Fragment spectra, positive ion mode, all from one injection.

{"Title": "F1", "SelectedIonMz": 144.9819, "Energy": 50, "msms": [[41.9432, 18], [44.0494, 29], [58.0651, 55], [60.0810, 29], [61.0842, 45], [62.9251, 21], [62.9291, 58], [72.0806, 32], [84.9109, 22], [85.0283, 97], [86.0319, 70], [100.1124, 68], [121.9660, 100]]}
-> No formula scored well. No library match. The spectrum may be mixed. RT 441 s.

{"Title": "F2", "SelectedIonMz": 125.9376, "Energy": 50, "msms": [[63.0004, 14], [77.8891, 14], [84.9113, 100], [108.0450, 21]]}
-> Likely inorganic or metal-containing ion. RT 442 s.

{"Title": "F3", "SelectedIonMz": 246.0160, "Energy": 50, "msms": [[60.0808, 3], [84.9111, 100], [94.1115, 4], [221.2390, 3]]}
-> Likely inorganic or metal-containing ion. RT 447 s.

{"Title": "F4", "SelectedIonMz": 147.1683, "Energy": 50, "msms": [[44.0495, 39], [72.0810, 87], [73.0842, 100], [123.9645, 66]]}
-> Ion formula C7H20N3+; adduct and structure open. The selected precursor is its M+1 isotope peak. The spectrum may be mixed. RT 447 s.

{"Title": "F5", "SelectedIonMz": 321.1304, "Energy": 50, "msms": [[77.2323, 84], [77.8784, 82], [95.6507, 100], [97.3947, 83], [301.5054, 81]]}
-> Ion formula probably C12H26KO7+. Another ion of the same compound would help confirm this. Some main peaks are unassigned, so the spectrum may be mixed. RT 449 s.

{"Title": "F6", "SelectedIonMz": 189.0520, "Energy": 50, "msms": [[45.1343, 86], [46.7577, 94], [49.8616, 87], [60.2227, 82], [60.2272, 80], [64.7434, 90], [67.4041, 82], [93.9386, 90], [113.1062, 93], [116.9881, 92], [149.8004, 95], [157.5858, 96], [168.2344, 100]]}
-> Ion formula probably C6H14KO4+. Another ion of the same compound would help confirm this. Some main peaks are unassigned, so the spectrum may be mixed. RT 449 s.

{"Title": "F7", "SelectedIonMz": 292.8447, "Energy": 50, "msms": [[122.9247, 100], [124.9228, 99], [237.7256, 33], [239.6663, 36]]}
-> Likely inorganic or metal-containing ion. RT 450 s.

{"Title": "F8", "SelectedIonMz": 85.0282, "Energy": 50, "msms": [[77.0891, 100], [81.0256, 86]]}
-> Ion formula C4H5O2+; adduct and structure open. Possibly formed in the source. The spectrum may be mixed. RT 450 s.

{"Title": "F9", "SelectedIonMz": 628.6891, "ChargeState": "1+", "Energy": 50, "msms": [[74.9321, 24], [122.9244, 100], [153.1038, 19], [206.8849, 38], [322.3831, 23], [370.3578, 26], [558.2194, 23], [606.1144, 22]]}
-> Likely inorganic or metal-containing ion. This scan alone may not settle the call. RT 452 s.

{"Title": "F10", "SelectedIonMz": 203.1384, "Energy": 50, "msms": [[49.0217, 6], [58.0652, 14, "C3H8N+ (C6H11NO3 lost)"], [72.0808, 12, "C4H10N+ (C5H9NO3 lost)"], [84.0806, 39, "C5H10N+ (C4H9NO3 lost)"], [112.1119, 100, "C7H14N+ (C2H5NO3 lost)"], [129.1385, 43, "C7H17N2+ (C2H2O3 lost)"]]}
-> Likely formula C9H18N2O3 ([M+H]+, ion C9H19N2O3+). The spectrum may be mixed. RT 453 s.

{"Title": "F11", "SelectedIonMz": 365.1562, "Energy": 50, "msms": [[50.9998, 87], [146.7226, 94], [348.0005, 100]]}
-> Ion formula probably C14H30KO8+. Another ion of the same compound would help confirm this. Some main peaks are unassigned, so the spectrum may be mixed. RT 454 s.

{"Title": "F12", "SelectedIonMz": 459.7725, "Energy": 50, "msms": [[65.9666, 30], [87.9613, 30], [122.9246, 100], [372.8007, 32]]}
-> Likely inorganic or metal-containing ion. RT 454 s.

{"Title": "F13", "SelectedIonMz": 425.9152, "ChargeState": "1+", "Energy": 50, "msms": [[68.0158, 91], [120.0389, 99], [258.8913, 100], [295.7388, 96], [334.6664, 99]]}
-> Likely inorganic or metal-containing ion. RT 458 s.

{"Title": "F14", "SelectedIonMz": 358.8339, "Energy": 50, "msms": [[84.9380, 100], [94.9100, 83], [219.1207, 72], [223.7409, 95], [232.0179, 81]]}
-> Likely inorganic or metal-containing ion. RT 460 s.

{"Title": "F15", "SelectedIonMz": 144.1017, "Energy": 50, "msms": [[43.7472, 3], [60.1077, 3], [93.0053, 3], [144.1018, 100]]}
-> Ion formula C7H14NO2+; adduct and structure open. This scan alone may not settle the call. RT 461 s.

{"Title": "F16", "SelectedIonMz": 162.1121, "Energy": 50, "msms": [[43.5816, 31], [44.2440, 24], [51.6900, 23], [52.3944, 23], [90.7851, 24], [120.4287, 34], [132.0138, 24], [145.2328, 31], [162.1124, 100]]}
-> Ion formula C7H16NO3+; adduct and structure open. This scan alone may not settle the call. Some main peaks are unassigned, so the spectrum may be mixed. RT 461 s.

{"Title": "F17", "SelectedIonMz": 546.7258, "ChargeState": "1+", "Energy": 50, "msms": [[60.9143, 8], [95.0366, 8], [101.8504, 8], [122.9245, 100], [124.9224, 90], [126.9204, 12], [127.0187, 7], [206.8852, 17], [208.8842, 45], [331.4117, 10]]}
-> Likely inorganic or metal-containing ion. This scan alone may not settle the call. RT 463 s.

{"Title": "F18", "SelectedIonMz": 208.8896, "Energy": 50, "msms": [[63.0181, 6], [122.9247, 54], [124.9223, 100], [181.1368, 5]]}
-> Likely inorganic or metal-containing ion. The spectrum may be mixed. RT 463 s.

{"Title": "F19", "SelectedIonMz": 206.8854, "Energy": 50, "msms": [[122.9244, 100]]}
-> Likely inorganic or metal-containing ion. RT 463 s.

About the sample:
Source: Homo sapiens (uninfected)
MS platform: Thermo Orbitrap Exploris 240
Health: uninfected
Time: 8 h
Material: red blood cells
Dose: 41 µM
Run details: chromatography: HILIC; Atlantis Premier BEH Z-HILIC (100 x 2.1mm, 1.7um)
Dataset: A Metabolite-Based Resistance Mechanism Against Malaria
